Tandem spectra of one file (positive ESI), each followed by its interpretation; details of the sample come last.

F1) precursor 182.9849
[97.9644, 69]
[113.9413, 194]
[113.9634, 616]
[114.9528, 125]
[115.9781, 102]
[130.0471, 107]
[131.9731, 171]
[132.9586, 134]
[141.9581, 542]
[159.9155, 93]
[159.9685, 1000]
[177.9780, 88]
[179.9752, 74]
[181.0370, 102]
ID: Reads as inorganic or metal-containing ion. Retention 2.2 min.

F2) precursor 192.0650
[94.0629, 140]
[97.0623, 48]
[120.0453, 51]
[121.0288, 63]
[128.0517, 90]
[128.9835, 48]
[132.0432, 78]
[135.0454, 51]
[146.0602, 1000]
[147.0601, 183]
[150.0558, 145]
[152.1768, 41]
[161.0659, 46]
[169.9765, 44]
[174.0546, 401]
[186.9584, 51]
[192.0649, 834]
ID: Likely formula C10H9NO3 ([M+H]+, ion C10H10NO3+). This scan alone may not settle the call. Retention 2.2 min.
Peaks: m/z 192.0649 C10H10NO3+ precursor; m/z 174.0546 C10H8NO2+ (loss of H2O); m/z 150.0558 C8H8NO2+ (loss of C2H2O); m/z 146.0602 C9H8NO+ (loss of CH2O2); m/z 135.0454 C8H7O2+ (loss of C2H3NO); m/z 121.0288 C7H5O2+ (loss of C3H5NO); m/z 120.0453 C7H6NO+ (loss of C3H4O2)

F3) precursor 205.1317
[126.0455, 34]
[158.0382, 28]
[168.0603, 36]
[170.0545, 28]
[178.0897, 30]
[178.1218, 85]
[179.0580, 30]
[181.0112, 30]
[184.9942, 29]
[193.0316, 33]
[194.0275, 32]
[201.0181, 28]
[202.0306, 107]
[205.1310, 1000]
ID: Ion formula C10H18N2NaO+; adduct and structure open. Another ion of the same compound would help confirm this. Retention 2.4 min.

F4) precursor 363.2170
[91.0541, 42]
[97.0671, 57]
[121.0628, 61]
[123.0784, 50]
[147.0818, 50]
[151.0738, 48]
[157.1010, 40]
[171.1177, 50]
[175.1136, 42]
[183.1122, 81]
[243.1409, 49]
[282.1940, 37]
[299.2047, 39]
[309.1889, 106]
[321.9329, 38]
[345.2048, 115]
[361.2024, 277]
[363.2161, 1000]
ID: Likely formula C21H30O5 ([M+H]+, ion C21H31O5+). Retention 2.5 min.

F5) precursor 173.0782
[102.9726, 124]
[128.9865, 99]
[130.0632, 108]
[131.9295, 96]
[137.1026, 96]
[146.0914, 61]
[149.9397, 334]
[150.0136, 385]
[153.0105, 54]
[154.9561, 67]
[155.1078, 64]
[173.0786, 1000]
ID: Neutral losses: HCl to 137.1026. Retention 2.5 min.

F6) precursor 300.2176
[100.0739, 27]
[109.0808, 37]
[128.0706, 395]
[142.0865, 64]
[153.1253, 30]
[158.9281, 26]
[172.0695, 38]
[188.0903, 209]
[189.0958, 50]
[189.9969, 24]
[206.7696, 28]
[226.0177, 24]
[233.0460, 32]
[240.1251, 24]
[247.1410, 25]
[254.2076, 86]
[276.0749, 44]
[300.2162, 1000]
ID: Likely formula C16H29NO4 ([M+H]+, ion C16H30NO4+). This scan alone may not settle the call. Retention 2.6 min.
Peaks: m/z 300.2162 C16H30NO4+ precursor; m/z 142.0865 C7H12NO2+; m/z 128.0706 C6H10NO2+

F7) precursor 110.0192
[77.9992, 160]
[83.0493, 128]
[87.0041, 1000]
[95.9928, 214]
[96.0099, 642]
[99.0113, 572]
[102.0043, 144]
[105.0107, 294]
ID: Reads as magnesium adduct ion (MgC2H7O2Na+). Retention 2.7 min.

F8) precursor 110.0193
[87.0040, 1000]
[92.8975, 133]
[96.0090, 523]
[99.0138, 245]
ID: Reads as magnesium adduct ion (MgC2H7O2Na+). This scan alone may not settle the call. Retention 2.7 min.

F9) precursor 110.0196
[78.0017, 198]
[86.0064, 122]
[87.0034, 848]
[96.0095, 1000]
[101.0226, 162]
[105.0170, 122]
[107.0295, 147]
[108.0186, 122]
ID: Reads as magnesium adduct ion (MgC2H7O2Na+). This scan alone may not settle the call. Retention 2.7 min.

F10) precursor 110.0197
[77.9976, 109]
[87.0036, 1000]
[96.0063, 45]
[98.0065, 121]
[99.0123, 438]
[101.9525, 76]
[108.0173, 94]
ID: Reads as magnesium adduct ion (MgC2H7O2Na+). Retention 2.8 min.

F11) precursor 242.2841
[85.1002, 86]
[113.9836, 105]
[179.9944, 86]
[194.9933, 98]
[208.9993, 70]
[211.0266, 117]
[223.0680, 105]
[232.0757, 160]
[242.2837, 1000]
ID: Ion formula C16H36N+; adduct and structure open. Retention 2.9 min.

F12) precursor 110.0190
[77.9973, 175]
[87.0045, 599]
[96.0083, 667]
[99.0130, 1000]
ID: Reads as magnesium adduct ion (MgC2H7O2Na+). This scan alone may not settle the call. Retention 2.9 min.

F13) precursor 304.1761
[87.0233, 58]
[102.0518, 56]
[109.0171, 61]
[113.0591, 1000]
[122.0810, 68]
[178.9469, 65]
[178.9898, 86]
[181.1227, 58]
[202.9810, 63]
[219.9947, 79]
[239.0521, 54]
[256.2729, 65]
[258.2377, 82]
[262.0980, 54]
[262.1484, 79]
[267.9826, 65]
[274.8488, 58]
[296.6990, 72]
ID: [M+NH4]+ of C14H22O6; best candidate, uncertain: C=C(C)C(=O)OCCOCCOCCOC(=O)C(=C)C. This scan alone may not settle the call. Retention 3.0 min.
Peaks: m/z 181.1227 C11H17O2+; m/z 113.0591 C6H9O2+
Possible structures for C14H22O6 [M+NH4]+ (probability): C=C(C)C(=O)OCCOCCOCCOC(=O)C(=C)C (68%); something else (32%)

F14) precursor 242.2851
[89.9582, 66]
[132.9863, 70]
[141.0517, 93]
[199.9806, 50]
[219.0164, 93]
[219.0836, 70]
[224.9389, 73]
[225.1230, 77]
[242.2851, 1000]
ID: Ion formula probably C16H36N+. Retention 3.0 min.

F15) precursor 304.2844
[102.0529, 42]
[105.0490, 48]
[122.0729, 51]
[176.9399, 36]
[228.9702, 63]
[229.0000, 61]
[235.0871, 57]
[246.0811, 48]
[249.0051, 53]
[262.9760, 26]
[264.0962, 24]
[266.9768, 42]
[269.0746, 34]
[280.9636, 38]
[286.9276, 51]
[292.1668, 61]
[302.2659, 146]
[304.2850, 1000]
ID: Ion formula probably C17H38NO3+. This scan alone may not settle the call. Retention 3.1 min.

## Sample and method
Sample origin: Mus musculus
Instrument: maXis
Treatment: poly I:C, no Streptococcus
Material: fluid
Study: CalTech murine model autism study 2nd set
